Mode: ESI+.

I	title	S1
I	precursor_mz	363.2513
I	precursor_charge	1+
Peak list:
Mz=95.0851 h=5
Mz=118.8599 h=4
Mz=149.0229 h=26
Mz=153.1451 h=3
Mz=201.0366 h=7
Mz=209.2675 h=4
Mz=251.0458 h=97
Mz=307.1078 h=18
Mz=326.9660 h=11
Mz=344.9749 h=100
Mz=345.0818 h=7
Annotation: Tentative composition C22H35O4+. Some main peaks are unassigned, so the spectrum may be mixed. Observed at 0.7 min.

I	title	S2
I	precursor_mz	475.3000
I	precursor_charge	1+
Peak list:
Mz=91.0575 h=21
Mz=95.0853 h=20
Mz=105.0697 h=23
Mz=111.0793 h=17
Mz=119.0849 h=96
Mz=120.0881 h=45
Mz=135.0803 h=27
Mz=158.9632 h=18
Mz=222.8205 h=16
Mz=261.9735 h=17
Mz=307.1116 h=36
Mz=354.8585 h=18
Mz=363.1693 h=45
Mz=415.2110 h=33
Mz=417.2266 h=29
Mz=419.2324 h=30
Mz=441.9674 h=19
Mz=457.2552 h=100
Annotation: By mass alone: 135.0803 C9H11O+, 119.0849 C9H11+, 105.0697 C8H9+, 95.0853 C7H11+. Observed at 0.6 min.

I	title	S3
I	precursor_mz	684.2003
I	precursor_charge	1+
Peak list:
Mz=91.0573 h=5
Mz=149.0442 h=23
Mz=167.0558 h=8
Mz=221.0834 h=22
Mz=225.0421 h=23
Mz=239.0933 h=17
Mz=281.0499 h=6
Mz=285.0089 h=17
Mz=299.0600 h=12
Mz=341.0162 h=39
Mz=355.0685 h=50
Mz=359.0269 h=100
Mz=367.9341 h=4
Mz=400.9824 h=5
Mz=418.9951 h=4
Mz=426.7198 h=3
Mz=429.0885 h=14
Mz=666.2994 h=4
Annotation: Likely siloxane background ion. Observed at 0.4 min.

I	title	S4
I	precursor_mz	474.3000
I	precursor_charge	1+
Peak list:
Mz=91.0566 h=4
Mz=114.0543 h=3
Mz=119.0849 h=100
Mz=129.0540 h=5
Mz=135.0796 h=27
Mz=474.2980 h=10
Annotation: By mass alone: 135.0796 C9H11O+, 119.0849 C9H11+. Observed at 0.6 min.

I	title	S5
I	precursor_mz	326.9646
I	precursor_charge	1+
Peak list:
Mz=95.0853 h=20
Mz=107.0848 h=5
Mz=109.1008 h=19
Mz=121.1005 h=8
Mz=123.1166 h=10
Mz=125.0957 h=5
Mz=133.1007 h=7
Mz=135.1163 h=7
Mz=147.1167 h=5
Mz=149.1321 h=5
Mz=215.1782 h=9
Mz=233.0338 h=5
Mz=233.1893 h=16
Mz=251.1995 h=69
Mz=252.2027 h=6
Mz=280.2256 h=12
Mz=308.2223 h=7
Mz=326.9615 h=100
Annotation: By mass alone: 125.0957 C8H13O+, 123.1166 C9H15+, 121.1005 C9H13+, 109.1008 C8H13+, 107.0848 C8H11+, 95.0853 C7H11+. Observed at 0.5 min.

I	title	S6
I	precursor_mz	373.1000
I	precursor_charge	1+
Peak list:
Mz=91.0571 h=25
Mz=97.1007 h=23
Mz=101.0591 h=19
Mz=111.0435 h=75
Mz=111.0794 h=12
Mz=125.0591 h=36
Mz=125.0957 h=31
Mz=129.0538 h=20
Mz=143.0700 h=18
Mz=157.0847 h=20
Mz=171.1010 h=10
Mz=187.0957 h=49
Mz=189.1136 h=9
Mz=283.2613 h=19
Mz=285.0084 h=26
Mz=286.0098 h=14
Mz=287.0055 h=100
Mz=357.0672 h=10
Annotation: By mass alone: 171.1010 C9H15O3+, 143.0700 C7H11O3+, 129.0538 C6H9O3+, 125.0957 C8H13O+, 125.0591 C7H9O2+, 111.0435 C6H7O2+, 101.0591 C5H9O2+, 97.1007 C7H13+. Observed at 0.4 min.

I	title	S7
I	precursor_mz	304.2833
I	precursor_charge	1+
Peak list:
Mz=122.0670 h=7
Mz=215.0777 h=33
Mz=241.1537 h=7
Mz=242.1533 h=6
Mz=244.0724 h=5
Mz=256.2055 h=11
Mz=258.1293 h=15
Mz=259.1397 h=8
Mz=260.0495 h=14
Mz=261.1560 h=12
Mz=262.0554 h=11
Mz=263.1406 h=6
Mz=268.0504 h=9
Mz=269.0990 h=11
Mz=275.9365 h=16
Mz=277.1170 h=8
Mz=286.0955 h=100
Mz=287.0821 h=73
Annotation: The ion is C17H38NO3+. This scan alone may not settle the call. Some main peaks are unassigned, so the spectrum may be mixed. Observed at 0.5 min.

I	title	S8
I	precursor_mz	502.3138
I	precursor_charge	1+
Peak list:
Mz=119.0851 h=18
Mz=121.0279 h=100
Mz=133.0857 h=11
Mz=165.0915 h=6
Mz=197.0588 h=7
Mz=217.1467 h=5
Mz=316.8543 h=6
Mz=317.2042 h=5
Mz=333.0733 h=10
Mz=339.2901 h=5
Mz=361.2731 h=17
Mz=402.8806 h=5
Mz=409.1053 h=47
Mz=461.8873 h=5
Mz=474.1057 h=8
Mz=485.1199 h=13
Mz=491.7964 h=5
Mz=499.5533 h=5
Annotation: By mass alone: 133.0857 C6H13O3+, 119.0851 C9H11+. Observed at 0.7 min.

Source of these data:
Organism: Homo sapiens
Instrument: LTQ Orbitrap Velos
Preparation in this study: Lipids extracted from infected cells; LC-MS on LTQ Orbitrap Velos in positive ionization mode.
Dose: MOI 5
Time: 72 h post-infection
Strain: 2B4
Treatment: icSARS-CoV delta ORF6 mutant infection
Method: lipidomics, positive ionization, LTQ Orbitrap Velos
Material: cells
Study: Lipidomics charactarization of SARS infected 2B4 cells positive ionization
